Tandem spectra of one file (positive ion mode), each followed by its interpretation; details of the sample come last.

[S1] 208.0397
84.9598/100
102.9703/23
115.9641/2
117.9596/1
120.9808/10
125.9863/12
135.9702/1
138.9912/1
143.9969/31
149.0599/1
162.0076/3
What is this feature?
Probably not a sample metabolite as such: calcium adduct ion, CaC7H10N3O2+. Estimated probability 0.80. Elutes at 721 s.

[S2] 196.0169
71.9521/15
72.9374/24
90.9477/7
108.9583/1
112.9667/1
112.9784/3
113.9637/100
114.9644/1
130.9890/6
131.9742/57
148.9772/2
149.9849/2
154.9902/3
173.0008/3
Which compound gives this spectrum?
Likely inorganic or metal-containing ion. Estimated probability 0.80. Elutes at 721 s.

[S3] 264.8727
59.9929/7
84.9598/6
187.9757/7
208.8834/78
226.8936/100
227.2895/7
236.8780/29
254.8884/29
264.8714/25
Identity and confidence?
Likely inorganic or metal-containing ion. Estimated probability 0.80. Elutes at 724 s.

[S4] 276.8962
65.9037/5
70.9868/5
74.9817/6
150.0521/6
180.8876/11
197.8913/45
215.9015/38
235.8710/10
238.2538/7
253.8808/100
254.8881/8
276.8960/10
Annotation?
Likely inorganic or metal-containing ion. Estimated probability 0.80. Elutes at 724 s.

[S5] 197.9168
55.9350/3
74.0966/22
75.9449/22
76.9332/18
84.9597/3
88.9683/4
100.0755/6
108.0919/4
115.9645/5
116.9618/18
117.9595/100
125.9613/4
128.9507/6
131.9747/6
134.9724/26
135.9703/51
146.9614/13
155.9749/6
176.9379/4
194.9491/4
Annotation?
Likely inorganic or metal-containing ion. Estimated probability 0.65. Elutes at 720 s.

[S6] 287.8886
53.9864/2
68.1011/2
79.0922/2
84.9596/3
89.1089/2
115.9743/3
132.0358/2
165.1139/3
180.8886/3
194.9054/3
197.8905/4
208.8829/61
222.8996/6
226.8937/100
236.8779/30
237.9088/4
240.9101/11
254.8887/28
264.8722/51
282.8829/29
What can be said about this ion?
Likely inorganic or metal-containing ion. Estimated probability 0.80. Elutes at 723 s.

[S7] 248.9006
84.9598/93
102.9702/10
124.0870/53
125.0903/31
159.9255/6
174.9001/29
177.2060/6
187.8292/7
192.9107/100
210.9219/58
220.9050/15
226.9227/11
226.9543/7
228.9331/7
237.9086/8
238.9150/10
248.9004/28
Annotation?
Likely inorganic or metal-containing ion. Estimated probability 0.80. Elutes at 722 s.

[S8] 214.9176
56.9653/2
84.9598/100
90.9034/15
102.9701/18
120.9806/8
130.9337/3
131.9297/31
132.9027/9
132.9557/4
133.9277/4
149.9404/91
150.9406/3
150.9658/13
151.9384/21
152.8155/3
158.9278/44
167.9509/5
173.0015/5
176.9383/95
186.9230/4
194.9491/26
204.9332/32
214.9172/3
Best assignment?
Likely inorganic or metal-containing ion. Estimated probability 0.80. Elutes at 720 s.

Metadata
Instrument: Q Exactive
Run type: blank
Method: C18 positive mode Q Exactive
Study: ONR Primary - Human-Plasma
Keywords: GNPS, metabolomics, sleep, humans
